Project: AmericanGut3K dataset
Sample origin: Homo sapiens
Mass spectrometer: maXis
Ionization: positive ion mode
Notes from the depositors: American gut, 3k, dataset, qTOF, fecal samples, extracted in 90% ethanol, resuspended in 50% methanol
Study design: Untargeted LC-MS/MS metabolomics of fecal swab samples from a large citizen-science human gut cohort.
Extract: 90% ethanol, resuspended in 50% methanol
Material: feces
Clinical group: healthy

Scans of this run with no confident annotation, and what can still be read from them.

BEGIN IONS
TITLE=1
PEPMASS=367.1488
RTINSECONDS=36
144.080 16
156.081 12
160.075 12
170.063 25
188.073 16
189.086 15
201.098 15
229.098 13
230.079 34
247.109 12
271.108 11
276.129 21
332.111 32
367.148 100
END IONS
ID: Ion formula probably C17H23N2O7+. The call may need more than this one scan.
Structure candidates for C17H22N2O7 [M+H]+, most likely first: Tryptophan 2-C-mannoside, NC(Cc1c(C2OC(CO)C(O)C(O)C2O)[nH]c2ccccc12)C(=O)O 29% | 1-beta-D-Glucopyranosyl-L-tryptophan, NC(Cc1cn(C2OC(CO)C(O)C(O)C2O)c2ccccc12)C(=O)O 9% | not listed 62%
Fragment ions: 144.080: C10H10N+ | 156.081: C11H10N+ | 160.075: C10H10NO+ | 189.086: C7H13N2O4+ (loss of C10H10O3) | 230.079: C13H12NO3+ (loss of C4H11NO4) | 271.108: C15H15N2O3+ (loss of C2H8O4) | 332.111: C17H18NO6+ (loss of H2O + NH3) | 367.148: C17H23N2O7+ precursor

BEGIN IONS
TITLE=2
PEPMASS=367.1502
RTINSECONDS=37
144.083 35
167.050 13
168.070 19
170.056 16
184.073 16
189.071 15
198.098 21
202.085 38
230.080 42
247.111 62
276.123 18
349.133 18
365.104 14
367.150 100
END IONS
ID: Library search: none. No formula scored well.

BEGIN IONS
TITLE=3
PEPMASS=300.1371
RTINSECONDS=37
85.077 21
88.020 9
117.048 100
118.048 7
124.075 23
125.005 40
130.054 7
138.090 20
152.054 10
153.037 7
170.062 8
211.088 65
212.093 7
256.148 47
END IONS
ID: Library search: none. Formula candidates: C13H22N3O3S+, score 0.56. Top candidate: [M+H]+ of C13H21N3O3S. Assuming C13H22N3O3S+: assigned ions: 256.148 C12H22N3OS+, 211.088 C10H15N2OS+, 170.062 C8H12NOS+, 153.037 C8H9OS+, 138.090 C8H12NO+, 125.005 C6H5OS+, 124.075 C7H10NO+, 117.048 C4H9N2S+, 88.020 C3H6NS+, 85.077 C4H9N2+.

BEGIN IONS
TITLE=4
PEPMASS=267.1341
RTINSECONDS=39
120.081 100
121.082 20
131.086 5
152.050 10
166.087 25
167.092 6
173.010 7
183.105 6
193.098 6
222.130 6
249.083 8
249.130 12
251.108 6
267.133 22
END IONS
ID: Ion formula probably C13H19N2O4+.
Structure candidates for C13H18N2O4 [M+H]+, most likely first: H-Thr-Phe-OH, CC(O)C(N)C(=O)NC(Cc1ccccc1)C(=O)O 7% | NCC(O)CC(=O)NC(Cc1ccccc1)C(=O)O (in silico) 5% | not listed 88%
Fragment ions: 120.081: C8H10N+ (loss of C5H9NO4) | 152.050: C11H6N+ (loss of C2H13NO4) | 267.133: C13H19N2O4+ precursor

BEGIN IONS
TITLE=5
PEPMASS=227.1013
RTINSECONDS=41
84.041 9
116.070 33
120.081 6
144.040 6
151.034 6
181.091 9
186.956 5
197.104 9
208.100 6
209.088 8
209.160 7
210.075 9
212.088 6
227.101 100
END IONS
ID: Ion formula probably C10H15N2O4+. A better scan would help confirm this.

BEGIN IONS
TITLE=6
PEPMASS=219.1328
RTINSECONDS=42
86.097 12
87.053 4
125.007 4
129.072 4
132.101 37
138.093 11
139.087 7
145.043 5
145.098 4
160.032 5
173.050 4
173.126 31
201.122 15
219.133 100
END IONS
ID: Ion C9H19N2O4+, likely [M+H]+ of C9H18N2O4; structure open. A better scan would help confirm this.
Structure candidates for C9H18N2O4 [M+H]+, most likely first: Serylleucine, CC(C)CC(NC(=O)C(N)CO)C(=O)O 19% | CC(C)CC(NC(=O)C(O)CN)C(=O)O 6% | not listed 75%
Fragment ions: 86.097: C5H12N+ (loss of C4H7NO4) | 132.101: C6H14NO2+ (loss of C3H5NO2) | 139.087: C7H11N2O+ (loss of C2H8O3) | 201.122: C9H17N2O3+ (loss of H2O) | 219.133: C9H19N2O4+ precursor

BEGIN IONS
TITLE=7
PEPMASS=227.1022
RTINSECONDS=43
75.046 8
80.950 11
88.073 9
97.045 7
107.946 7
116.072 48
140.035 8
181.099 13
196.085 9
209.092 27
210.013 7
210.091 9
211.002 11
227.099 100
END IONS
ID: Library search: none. No formula scored well. Precursor loses H2O to 209.092. Fragments with one fitting formula: 140.035 C6H6NO3+.

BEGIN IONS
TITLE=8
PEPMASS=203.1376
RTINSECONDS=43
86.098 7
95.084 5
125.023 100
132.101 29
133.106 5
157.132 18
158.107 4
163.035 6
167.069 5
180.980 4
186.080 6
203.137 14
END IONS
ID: Ion formula C9H19N2O3+; adduct and structure open. A better scan would help confirm this. Much of the strong signal is not assigned to this ion.

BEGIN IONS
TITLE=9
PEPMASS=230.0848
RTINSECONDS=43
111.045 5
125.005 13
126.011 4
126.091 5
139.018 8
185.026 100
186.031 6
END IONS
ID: Ion formula probably C10H16NO3S+. The call may need more than this one scan.
Fragment ions: 111.045: C6H7O2+ (loss of C4H9NOS) | 125.005: C6H5OS+ (loss of C4H11NO2) | 126.091: C7H12NO+ (loss of C3H4O2S) | 185.026: C8H9O3S+ (loss of C2H7N)

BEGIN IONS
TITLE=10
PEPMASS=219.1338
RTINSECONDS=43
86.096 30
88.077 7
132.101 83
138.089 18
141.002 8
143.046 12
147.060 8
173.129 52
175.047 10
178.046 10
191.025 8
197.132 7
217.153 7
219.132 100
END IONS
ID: Tentatively Serylleucine, CC(C)CC(NC(=O)C(N)CO)C(=O)O or a related isomer (C9H18N2O4, [M+H]+). Likely class: Carboxylic acids and derivatives.
Structure candidates for C9H18N2O4 [M+H]+, most likely first: Serylleucine, CC(C)CC(NC(=O)C(N)CO)C(=O)O 31% | CC(C)CC(NC(=O)C(O)CN)C(=O)O 11% | CCC(C)C(NC(=O)CNCO)C(=O)O (in silico) 4% | not listed 54%
Fragment ions: 86.096: C5H12N+ (loss of C4H7NO4) | 132.101: C6H14NO2+ (loss of C3H5NO2) | 219.132: C9H19N2O4+ precursor

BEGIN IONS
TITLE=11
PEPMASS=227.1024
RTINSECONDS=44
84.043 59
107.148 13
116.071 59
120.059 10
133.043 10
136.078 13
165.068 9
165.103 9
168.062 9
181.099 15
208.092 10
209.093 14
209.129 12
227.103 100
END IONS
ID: Ion C10H15N2O4+, likely [M+H]+ of C10H14N2O4; structure open.

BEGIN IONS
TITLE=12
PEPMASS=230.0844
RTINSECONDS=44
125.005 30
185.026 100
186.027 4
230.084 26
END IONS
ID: Ion formula probably C10H16NO3S+.
Fragment ions: 125.005: C6H5OS+ (loss of C4H11NO2) | 185.026: C8H9O3S+ (loss of C2H7N) | 230.084: C10H16NO3S+ precursor

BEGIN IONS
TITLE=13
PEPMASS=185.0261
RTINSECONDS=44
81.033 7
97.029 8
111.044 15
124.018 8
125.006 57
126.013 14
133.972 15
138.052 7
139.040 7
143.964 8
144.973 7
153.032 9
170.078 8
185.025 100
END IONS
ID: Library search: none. Formula candidates: C8H9O3S+, score 0.74. Top candidate: [M+H]+ of C8H8O3S. Assuming C8H9O3S+: fragment formulas: 125.006 C6H5OS+, 111.044 C6H7O2+, 97.029 C5H5O2+, 81.033 C5H5O+.

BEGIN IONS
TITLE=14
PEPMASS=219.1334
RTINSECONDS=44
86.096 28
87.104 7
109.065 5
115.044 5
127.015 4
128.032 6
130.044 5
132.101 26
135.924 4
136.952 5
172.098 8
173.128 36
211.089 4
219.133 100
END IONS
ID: Tentatively Serylleucine, CC(C)CC(NC(=O)C(N)CO)C(=O)O or a related isomer (C9H18N2O4, [M+H]+). Likely class: Carboxylic acids and derivatives.
Structure candidates for C9H18N2O4 [M+H]+, most likely first: Serylleucine, CC(C)CC(NC(=O)C(N)CO)C(=O)O 21% | CC(C)CC(NC(=O)C(O)CN)C(=O)O 10% | not listed 69%
Fragment ions: 86.096: C5H12N+ (loss of C4H7NO4) | 109.065: C7H9O+ (loss of C2H10N2O3) | 132.101: C6H14NO2+ (loss of C3H5NO2) | 173.128: C8H17N2O2+ (loss of CH2O2) | 219.133: C9H19N2O4+ precursor

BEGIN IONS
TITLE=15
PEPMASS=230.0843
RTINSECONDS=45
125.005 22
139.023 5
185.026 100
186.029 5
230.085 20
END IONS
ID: Ion formula probably C10H16NO3S+.
Fragment ions: 125.005: C6H5OS+ (loss of C4H11NO2) | 185.026: C8H9O3S+ (loss of C2H7N) | 230.085: C10H16NO3S+ precursor

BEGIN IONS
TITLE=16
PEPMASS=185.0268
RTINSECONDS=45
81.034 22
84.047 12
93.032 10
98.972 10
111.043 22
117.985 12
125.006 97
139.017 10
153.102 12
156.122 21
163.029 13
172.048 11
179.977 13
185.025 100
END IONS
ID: Ion formula probably C8H9O3S+.

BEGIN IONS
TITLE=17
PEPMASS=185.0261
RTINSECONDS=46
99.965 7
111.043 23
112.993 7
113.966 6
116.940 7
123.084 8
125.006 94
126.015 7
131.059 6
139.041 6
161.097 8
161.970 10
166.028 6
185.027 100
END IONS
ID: Ion formula probably C8H9O3S+.
Fragment ions: 111.043: C6H7O2+ (loss of C2H2OS) | 125.006: C6H5OS+ (loss of C2H4O2) | 185.027: C8H9O3S+ precursor

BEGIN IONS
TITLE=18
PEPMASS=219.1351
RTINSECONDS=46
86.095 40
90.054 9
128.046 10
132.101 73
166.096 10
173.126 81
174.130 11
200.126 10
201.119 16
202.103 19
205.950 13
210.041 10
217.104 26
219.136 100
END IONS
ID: Ion C9H19N2O4+, likely [M+H]+ of C9H18N2O4; structure open.

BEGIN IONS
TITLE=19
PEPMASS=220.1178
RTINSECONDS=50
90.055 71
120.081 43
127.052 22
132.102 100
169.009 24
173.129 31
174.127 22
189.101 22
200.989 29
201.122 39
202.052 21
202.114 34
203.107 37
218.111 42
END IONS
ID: Ion C9H18NO5+, likely [M+H]+ of C9H17NO5; structure open.

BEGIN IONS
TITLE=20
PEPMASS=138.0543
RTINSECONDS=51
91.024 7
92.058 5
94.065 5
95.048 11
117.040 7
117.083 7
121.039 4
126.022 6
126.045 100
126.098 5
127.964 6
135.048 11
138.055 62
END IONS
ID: Ion formula probably C7H8NO2+.

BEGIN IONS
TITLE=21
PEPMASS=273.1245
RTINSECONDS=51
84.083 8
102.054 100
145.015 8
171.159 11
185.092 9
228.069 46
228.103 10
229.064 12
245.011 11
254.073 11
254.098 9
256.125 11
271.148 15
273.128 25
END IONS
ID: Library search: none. No formula scored well. Fragments with one fitting formula: 102.054 C4H8NO2+.

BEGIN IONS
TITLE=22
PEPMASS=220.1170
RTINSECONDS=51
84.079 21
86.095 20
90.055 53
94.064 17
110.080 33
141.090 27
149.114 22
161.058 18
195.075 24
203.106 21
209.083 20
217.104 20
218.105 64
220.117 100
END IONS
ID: Ion formula C9H18NO5+; adduct and structure open. A better scan would help confirm this.

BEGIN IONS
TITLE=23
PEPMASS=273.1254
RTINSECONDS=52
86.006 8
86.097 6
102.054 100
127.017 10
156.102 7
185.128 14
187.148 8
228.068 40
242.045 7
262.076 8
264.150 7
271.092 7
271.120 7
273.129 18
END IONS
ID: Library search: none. Formula candidates: C12H21N2O3S+, score 0.60. Top candidate: [M+H]+ of C12H20N2O3S. Assuming C12H21N2O3S+: peaks explained: 228.068 C10H14NO3S+, 185.128 C9H17N2O2+, 156.102 C8H14NO2+, 102.054 C4H8NO2+, 86.097 C5H12N+, 86.006 C3H4NS+. Precursor loses C2H7N to 228.068.

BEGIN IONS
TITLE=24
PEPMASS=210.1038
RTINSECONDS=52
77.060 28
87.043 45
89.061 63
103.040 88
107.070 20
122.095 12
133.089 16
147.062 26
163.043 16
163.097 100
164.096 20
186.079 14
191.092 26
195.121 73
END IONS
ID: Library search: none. No formula scored well.

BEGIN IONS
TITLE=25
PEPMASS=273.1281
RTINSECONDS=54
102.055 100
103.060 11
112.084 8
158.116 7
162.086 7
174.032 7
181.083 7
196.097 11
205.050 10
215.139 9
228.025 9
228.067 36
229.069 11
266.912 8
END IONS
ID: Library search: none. No formula scored well. Fragments with one fitting formula: 102.055 C4H8NO2+.

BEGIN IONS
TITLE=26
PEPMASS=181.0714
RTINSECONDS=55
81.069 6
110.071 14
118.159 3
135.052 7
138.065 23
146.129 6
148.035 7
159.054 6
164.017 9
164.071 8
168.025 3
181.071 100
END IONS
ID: Tentatively Theobromine, Cn1cnc2c1c(=O)[nH]c(=O)n2C (C7H8N4O2, [M+H]+).

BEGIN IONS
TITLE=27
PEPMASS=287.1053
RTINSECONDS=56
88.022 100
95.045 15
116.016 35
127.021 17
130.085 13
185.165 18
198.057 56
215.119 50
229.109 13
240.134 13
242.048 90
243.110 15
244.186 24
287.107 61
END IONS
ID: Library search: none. Formula candidates: C12H19N2O4S+, score 0.11. Precursor loses C2H7N to 242.048.

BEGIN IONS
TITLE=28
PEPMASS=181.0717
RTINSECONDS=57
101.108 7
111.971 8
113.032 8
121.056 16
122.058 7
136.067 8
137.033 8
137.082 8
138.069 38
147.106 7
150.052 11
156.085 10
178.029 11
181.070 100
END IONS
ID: Ion formula C7H9N4O2+; adduct and structure open.

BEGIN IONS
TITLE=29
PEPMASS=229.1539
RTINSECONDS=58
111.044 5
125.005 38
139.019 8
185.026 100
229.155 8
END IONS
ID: Ion formula probably C11H21N2O3+. A better scan would help confirm this. Much of the strong signal is not assigned to this ion.
